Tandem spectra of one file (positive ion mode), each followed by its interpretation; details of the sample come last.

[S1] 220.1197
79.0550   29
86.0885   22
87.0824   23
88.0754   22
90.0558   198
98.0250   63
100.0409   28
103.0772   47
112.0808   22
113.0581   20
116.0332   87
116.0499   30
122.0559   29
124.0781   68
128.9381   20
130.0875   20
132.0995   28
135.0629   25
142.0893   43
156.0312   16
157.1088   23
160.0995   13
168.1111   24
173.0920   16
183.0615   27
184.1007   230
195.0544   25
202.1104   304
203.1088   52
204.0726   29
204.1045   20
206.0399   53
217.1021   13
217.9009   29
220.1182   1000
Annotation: Likely pantothenic acid, CC(C)(CO)C(O)C(=O)NCCC(=O)O (C9H17NO5, [M+H]+). Likely class: Organooxygen compounds. A better scan would help confirm this. Eluted at 0.9 min.
Fragment ions: 79.0550 C6H7+; 87.0824 C5H11O+; 88.0754 C4H10NO+; 90.0558 C3H8NO2+; 98.0250 C4H4NO2+; 100.0409 C4H6NO2+; 103.0772 C5H11O2+ (*C(O)C(C)(C)CO); 116.0499 C8H6N+; 124.0781 C7H10NO+ (loss of C2H8O4); 130.0875 C6H12NO2+ (loss of C3H6O3); 160.0995 C7H14NO3+ (*CNC(=O)C(O)C(C)(C)CO); 202.1104 C9H16NO4+ (loss of H2O); 220.1182 C9H18NO5+ (precursor)
Structure candidates for C9H17NO5 [M+H]+, most likely first: 0.86 pantothenic acid, CC(C)(CO)C(O)C(=O)NCCC(=O)O; 0.14 not listed

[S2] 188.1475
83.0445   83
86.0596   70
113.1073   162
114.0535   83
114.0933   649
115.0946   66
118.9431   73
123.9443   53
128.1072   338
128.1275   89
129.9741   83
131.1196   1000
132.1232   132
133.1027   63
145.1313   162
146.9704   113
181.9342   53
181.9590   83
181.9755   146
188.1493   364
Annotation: No confident match or formula. Eluted at 1.2 min.

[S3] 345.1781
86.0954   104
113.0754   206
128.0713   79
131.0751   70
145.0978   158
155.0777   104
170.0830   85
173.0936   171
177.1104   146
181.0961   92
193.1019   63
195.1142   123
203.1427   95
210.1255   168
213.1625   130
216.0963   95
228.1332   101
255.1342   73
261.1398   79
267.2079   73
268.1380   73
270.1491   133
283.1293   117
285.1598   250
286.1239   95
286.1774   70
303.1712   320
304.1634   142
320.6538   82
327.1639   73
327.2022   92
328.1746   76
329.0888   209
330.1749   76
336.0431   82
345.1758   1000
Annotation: Tentative composition C14H25N4O6+. Eluted at 1.3 min.
Fragment ions: 128.0713 C6H10NO2+; 145.0978 C6H13N2O2+; 170.0830 C8H12NO3+; 173.0936 C7H13N2O3+; 195.1142 C10H15N2O2+; 210.1255 C10H16N3O2+; 213.1625 C11H21N2O2+; 255.1342 C12H19N2O4+ (loss of C2H6N2O2); 283.1293 C13H19N2O5+ (loss of CH6N2O); 285.1598 C12H21N4O4+ (loss of C2H4O2); 286.1774 C13H24N3O4+ (loss of CHNO2); 303.1712 C12H23N4O5+ (loss of C2H2O); 345.1758 C14H25N4O6+ (precursor)

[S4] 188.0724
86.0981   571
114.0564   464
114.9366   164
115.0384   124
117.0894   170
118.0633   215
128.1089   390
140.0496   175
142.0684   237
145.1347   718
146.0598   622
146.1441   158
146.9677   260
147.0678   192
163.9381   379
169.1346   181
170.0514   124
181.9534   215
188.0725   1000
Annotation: The ion is C11H10NO2+. A better scan would help confirm this. Eluted at 1.4 min.

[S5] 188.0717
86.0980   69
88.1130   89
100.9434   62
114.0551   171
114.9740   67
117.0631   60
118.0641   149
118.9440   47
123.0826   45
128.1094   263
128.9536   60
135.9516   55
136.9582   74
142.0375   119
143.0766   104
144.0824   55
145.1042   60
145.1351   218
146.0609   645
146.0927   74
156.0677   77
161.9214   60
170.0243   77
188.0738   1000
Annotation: Tentative composition C11H10NO2+. Eluted at 1.4 min.

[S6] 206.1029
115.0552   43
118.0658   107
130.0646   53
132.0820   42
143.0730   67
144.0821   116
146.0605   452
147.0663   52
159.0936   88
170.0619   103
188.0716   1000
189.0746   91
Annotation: By mass alone: 144.0821 C10H10N+. Eluted at 1.5 min.

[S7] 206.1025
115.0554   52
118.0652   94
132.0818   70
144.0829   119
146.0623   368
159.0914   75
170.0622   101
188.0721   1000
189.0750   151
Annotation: By mass alone: 132.0818 C9H10N+, 115.0554 C9H7+. Eluted at 1.5 min.

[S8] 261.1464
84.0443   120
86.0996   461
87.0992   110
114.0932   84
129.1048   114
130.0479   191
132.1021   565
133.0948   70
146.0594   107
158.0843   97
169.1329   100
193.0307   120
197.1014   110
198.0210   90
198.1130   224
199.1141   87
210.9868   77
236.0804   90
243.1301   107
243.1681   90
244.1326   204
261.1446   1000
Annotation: [M+H]+ of C11H20N2O5; a weak lead is gamma-Glutamylleucine, CC(C)CC(NC(=O)CCC(N)C(=O)O)C(=O)O or something close to it. Eluted at 1.5 min.

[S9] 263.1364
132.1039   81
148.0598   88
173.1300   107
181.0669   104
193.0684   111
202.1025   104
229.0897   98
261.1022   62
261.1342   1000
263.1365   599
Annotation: Tentative composition C12H20N2NaO3+. This ion alone may not settle the call. Eluted at 1.8 min.

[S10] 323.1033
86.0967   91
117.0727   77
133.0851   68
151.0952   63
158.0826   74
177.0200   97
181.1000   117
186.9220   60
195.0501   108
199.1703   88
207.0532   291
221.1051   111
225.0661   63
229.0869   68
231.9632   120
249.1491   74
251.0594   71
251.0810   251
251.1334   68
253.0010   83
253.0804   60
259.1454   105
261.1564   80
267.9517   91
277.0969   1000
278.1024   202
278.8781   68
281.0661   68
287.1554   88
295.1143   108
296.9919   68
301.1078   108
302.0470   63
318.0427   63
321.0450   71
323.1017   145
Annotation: Tentative composition C18H15N2O4+. Eluted at 1.8 min.
Fragment ions: 177.0200 C9H5O4+; 225.0661 C13H9N2O2+ (loss of C5H6O2); 229.0869 C14H13O3+ (loss of C4H2N2O); 251.0810 C15H11N2O2+ (loss of C3H4O2); 277.0969 C17H13N2O2+ (loss of CH2O2); 323.1017 C18H15N2O4+ (precursor)

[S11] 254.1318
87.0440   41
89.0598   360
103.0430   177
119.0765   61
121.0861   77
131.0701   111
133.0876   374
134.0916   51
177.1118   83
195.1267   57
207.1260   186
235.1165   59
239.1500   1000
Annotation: No confident match or formula. Eluted at 1.8 min.

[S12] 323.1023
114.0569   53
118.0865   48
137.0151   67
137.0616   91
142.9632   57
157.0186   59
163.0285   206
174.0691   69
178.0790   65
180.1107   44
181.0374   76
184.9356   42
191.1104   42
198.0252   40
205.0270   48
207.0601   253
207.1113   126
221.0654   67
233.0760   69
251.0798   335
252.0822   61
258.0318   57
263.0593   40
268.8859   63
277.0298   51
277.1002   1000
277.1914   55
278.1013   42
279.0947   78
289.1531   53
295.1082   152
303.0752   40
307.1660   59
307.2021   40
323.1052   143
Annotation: Likely formula C18H14N2O4 ([M+H]+, ion C18H15N2O4+). A better scan would help confirm this. Eluted at 1.8 min.
Fragment ions: 114.0569 C5H8NO2+; 137.0616 C8H9O2+; 205.0270 C9H5N2O4+; 277.1002 C17H13N2O2+ (loss of CH2O2); 295.1082 C17H15N2O3+ (loss of CO); 323.1052 C18H15N2O4+ (precursor)

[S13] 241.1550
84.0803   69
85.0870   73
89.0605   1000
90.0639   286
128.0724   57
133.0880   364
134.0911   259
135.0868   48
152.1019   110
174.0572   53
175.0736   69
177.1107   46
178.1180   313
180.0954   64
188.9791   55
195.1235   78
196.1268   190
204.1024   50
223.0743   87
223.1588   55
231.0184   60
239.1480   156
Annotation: By mass alone: 89.0605 C4H9O2+, 84.0803 C5H10N+. Often a marker: 89.0605 (polyethylene glycol unit); isomers are possible. Eluted at 1.8 min.

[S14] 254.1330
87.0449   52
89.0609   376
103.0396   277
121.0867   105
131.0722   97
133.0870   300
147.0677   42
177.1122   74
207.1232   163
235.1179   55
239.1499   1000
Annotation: By mass alone: 121.0867 C5H13O3+, 103.0396 C4H7O3+. Eluted at 1.8 min.

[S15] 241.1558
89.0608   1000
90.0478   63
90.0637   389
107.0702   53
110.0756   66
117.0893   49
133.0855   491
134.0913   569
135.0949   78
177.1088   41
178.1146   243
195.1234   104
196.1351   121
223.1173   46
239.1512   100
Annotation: Losses from the precursor: CH3NO to 196.1351. By mass alone: 107.0702 C4H11O3+, 89.0608 C4H9O2+. Often a marker: 89.0608 (polyethylene glycol unit); isomers are possible. Eluted at 1.8 min.

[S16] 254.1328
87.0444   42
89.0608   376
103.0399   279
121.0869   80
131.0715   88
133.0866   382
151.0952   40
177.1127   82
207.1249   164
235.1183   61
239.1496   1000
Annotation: No annotation. Eluted at 1.8 min.

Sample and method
Source: Homo sapiens
Mass spectrometer: maXis
Study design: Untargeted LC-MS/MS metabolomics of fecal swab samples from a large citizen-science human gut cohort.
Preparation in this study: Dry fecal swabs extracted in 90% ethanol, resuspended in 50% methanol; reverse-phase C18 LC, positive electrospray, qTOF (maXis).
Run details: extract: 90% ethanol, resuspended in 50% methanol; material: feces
Title: AmericanGut3K dataset
Accession: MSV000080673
